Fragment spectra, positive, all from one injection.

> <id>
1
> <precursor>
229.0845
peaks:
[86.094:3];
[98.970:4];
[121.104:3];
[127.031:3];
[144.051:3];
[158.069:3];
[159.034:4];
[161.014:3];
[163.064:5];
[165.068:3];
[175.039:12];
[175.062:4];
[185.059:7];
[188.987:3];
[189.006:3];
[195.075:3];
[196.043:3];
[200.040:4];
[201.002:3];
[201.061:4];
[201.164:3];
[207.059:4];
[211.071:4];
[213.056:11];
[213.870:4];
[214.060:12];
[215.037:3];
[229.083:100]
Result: Tentative composition C14H13O3+. tR 125 s.

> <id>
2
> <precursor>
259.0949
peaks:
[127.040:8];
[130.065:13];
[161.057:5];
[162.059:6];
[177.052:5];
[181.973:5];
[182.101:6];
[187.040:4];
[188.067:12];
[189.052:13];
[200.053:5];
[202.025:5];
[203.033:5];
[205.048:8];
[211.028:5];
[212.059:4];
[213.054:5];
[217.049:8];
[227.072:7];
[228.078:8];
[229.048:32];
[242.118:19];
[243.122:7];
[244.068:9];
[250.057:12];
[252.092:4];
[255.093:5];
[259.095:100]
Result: Tentative composition C15H15O4+. tR 125 s.

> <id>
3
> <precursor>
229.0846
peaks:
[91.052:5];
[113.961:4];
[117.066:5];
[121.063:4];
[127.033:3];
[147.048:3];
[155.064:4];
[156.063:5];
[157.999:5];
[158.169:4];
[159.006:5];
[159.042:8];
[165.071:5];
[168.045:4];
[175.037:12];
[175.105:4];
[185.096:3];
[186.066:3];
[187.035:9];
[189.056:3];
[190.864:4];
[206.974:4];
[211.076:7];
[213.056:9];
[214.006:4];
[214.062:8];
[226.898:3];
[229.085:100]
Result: Tentative composition C14H13O3+. tR 126 s.

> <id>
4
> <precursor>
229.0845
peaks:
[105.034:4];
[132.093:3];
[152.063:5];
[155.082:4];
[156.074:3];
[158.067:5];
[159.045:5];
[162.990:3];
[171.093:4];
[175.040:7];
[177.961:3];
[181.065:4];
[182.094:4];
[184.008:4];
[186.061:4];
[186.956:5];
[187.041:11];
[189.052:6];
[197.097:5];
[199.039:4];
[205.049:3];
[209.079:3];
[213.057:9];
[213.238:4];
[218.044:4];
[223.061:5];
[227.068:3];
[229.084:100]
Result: Composition C14H13O3+; not identified further. A better scan would help confirm this. tR 127 s.

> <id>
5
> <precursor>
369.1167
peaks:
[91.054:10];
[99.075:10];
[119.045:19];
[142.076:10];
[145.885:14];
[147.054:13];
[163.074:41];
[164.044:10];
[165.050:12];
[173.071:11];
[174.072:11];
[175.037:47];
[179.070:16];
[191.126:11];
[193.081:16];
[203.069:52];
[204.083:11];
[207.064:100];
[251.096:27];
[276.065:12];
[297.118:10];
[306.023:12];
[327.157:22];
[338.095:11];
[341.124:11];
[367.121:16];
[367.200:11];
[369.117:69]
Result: Tentative composition C17H21O9+. tR 127 s.
Assigned peaks: 91.054 C7H7+ | 163.074 C10H11O2+ | 175.037 C10H7O3+ | 179.070 C10H11O3+ | 203.069 C12H11O3+ | 207.064 C11H11O4+ | 341.124 C16H21O8+ loss of CO | 369.117 precursor

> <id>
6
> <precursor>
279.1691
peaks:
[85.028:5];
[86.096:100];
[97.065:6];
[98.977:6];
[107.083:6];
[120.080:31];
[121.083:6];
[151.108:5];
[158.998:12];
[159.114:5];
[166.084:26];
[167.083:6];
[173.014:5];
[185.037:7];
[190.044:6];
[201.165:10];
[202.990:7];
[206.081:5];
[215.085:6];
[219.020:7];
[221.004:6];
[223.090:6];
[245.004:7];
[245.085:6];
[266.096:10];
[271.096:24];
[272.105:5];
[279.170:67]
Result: Likely formula C15H22N2O3 ([M+H]+, ion C15H23N2O3+). Class: Carboxylic acids and derivatives. tR 129 s.
Candidates for C15H22N2O3 [M+H]+, with the chance of each: H-Leu-Phe-OH, CC(C)CC(N)C(=O)NC(Cc1ccccc1)C(=O)O 0.21 | H-Ile-Phe, CCC(C)C(N)C(=O)NC(Cc1ccccc1)C(=O)O 0.18 | none of these 0.61
Assigned peaks: 85.028 C4H5O2+ | 86.096 C5H12N+ | 97.065 C6H9O+ | 120.080 C8H10N+ | 166.084 C9H12NO2+ | 206.081 C11H12NO3+ loss of C4H11N | 279.170 precursor

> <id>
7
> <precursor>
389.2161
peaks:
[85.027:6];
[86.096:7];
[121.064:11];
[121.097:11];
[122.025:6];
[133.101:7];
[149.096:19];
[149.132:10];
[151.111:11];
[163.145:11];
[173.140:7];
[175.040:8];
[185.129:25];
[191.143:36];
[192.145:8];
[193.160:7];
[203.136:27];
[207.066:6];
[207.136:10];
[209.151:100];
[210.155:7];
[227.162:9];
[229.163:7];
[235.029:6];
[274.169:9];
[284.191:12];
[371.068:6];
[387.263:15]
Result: Likely formula C19H32O8 ([M+H]+, ion C19H33O8+). tR 129 s.
Candidates for C19H32O8 [M+H]+, with the chance of each: icariside B5, CC1=CC(=O)CC(C)(C)C1(O)CCC(C)OC1OC(CO)C(O)C(O)C1O 0.14 | Ascleposide E, CC(=O)CCC1C2(C)COC1(C)CC(OC1OC(CO)C(O)C(O)C1O)C2 0.04 | CC(=O)CCC1=C(C)C(OC2OC(CO)C(O)C(O)C2O)C(O)CC1(C)C 0.04 | none of these 0.78
Assigned peaks: 85.027 C4H5O2+ | 121.064 C8H9O+ | 133.101 C10H13+ | 149.096 C10H13O+ | 149.132 C11H17+ | 151.111 C10H15O+ | 191.143 C13H19O+ | 207.136 C13H19O2+ | 209.151 C13H21O2+ | 227.162 C13H23O3+

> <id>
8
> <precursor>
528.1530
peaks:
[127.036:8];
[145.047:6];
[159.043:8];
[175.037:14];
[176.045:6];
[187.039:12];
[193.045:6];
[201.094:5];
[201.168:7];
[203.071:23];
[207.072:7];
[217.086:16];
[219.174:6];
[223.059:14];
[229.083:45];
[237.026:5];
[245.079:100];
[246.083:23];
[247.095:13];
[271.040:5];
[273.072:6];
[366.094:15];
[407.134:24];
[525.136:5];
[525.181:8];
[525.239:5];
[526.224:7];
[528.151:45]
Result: Likely formula C23H29NO11S ([M+H]+, ion C23H30NO11S+). tR 129 s.
Candidates for C23H29NO11S [M+H]+, with the chance of each: CC1(C)Oc2ccc3ccc(=O)oc3c2C(SCC(N)C(=O)O)C1OC1OC(CO)C(O)C(O)C1O (in silico) 0.20 | none of these 0.80
Assigned peaks: 145.047 C6H9O4+ | 159.043 C10H7O2+ | 175.037 C10H7O3+ | 187.039 C11H7O3+ | 201.094 C10H17O2S+ | 203.071 C9H15O3S+ | 217.086 C13H13O3+ | 219.174 C15H23O+ | 223.059 C11H11O5+ | 229.083 C14H13O3+ | 245.079 C14H13O4+ | 247.095 C14H15O4+ | 271.040 C15H11O3S+ | 366.094 C20H16NO6+ | 528.151 precursor

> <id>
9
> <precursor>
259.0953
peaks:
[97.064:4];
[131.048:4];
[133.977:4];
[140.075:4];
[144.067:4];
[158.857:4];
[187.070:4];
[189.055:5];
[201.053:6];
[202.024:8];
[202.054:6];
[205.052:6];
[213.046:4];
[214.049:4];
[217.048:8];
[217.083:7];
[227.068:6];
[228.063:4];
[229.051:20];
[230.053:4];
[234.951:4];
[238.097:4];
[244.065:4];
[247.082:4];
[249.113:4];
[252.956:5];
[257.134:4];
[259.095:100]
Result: Tentative composition C15H15O4+. tR 129 s.

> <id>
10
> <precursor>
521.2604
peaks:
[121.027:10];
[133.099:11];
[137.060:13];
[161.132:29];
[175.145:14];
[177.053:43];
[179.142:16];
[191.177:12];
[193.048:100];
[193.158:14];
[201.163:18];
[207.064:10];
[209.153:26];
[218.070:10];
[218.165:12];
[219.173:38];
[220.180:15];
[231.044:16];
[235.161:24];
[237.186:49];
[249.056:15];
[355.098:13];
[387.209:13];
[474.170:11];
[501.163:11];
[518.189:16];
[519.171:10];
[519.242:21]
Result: Tentative composition C24H41O12+. tR 130 s.
Assigned peaks: 121.027 C7H5O2+ | 137.060 C8H9O2+ | 161.132 C12H17+ | 177.053 C10H9O3+ | 179.142 C12H19O+ | 191.177 C14H23+ | 193.048 C10H9O4+ | 193.158 C13H21O+ | 201.163 C15H21+ | 207.064 C11H11O4+ | 209.153 C13H21O2+ | 219.173 C15H23O+

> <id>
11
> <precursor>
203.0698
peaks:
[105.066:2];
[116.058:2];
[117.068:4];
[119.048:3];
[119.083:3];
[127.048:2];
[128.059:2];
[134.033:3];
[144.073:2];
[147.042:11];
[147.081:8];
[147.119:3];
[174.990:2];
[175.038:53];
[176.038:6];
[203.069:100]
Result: Tentative composition C12H11O3+. May be an in-source fragment. tR 131 s.
Assigned peaks: 117.068 C9H9+ loss of C3H2O3 | 119.048 C8H7O+ loss of C4H4O2 | 147.081 C10H11O+ loss of C2O2 | 175.038 C10H7O3+ loss of C2H4 | 203.069 precursor

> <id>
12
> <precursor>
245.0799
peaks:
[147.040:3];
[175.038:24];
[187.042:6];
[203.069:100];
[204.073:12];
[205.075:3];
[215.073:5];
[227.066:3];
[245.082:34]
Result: Composition C14H13O4+; not identified further. A better scan would help confirm this. tR 132 s.
Candidates, with the chance of each: Khellactone, CC1(C)Oc2ccc3ccc(=O)oc3c2C(O)C1O as [M+H-H2O]+ 0.23 | Suberenone, COc1cc2oc(=O)ccc2cc1C=CC(C)=O as [M+H]+ 0.09 | (2-oxo-8-prop-2-enylchromen-7-yl) acetate, C=CCc1c(OC(C)=O)ccc2ccc(=O)oc12 as [M+H]+ 0.06 | none of these 0.62
Assigned peaks: 175.038 C10H7O3+ loss of C4H6O | 203.069 C12H11O3+ loss of C2H2O | 245.082 precursor

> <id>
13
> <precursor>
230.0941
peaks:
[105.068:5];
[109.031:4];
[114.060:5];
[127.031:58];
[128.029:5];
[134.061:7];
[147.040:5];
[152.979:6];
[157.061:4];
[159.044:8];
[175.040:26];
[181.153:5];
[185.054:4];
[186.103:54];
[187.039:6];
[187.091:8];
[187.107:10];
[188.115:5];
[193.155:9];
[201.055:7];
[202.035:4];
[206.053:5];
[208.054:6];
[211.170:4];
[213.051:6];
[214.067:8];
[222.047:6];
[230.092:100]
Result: Neutral losses: CO2 to 186.103. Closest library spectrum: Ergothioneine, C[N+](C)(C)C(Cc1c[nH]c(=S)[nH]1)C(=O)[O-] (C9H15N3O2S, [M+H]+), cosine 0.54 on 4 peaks; too weak to name it. tR 133 s.

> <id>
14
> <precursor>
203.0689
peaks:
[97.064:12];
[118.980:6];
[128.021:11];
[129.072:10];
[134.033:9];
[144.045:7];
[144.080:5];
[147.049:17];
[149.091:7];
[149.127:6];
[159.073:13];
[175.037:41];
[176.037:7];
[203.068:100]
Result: Composition C12H11O3+; not identified further. A better scan would help confirm this. tR 134 s.

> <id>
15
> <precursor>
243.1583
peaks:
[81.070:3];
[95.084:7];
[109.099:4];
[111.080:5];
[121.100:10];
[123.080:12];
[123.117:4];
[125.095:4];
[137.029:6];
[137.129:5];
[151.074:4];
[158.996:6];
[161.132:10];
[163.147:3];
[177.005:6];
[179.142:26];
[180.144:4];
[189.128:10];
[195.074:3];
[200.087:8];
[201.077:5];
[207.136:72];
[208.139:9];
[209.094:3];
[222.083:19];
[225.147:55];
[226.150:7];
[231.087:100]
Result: Likely formula C13H22O4 ([M+H]+, ion C13H23O4+). tR 137 s.
Assigned peaks: 95.084 C7H11+ | 111.080 C7H11O+ | 121.100 C9H13+ | 123.080 C8H11O+ | 125.095 C8H13O+ | 161.132 C12H17+ loss of CH6O4 | 179.142 C12H19O+ loss of CH2O2 + H2O | 189.128 C13H17O+ loss of 3 H2O | 207.136 C13H19O2+ loss of 2 H2O | 225.147 C13H21O3+ loss of H2O

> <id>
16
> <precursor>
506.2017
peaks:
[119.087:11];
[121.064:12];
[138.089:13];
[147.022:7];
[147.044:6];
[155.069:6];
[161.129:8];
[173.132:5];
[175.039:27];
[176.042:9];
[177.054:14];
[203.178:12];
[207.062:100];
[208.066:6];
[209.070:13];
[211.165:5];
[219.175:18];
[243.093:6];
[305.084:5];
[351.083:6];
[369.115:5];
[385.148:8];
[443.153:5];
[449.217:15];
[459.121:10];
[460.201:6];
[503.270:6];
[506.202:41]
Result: Tentative composition C25H32NO10+. tR 137 s.

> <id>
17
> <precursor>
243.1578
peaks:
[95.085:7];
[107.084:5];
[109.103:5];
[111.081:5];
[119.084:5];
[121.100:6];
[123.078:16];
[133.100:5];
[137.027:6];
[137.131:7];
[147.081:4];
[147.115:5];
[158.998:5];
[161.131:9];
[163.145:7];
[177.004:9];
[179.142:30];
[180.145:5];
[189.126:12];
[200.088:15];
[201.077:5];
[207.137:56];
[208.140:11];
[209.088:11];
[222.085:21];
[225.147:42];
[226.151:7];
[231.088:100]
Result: Likely formula C13H22O4 ([M+H]+, ion C13H23O4+). Much of the strong signal is not assigned to this ion. tR 138 s.

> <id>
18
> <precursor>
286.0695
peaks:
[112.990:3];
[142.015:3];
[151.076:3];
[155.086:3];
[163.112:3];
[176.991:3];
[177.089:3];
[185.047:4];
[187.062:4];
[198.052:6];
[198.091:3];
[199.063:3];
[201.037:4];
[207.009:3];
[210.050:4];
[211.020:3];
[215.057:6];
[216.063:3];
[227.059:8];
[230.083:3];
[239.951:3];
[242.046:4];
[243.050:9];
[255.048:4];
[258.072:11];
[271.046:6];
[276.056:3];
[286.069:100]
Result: Tentative composition C15H12NO5+. A better scan would help confirm this. tR 141 s.

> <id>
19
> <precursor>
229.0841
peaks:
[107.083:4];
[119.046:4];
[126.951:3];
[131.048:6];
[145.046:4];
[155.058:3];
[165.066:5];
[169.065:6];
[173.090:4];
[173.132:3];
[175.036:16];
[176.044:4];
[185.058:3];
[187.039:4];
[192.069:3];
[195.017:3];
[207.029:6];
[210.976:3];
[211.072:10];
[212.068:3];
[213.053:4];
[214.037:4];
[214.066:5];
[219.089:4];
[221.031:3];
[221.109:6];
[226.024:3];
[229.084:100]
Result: Composition C14H13O3+; not identified further. A better scan would help confirm this. tR 142 s.

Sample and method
Species: Citrus sinensis
Mass spectrometer: maXis 4G
Preparation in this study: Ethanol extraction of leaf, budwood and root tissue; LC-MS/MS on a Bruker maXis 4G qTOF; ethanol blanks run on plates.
Setting: orchard grove
Strain: Valencia scion
Extract: ethanol
Disease rating: 3
Genotype: rootstock Swingle
Material: Budwood
Study: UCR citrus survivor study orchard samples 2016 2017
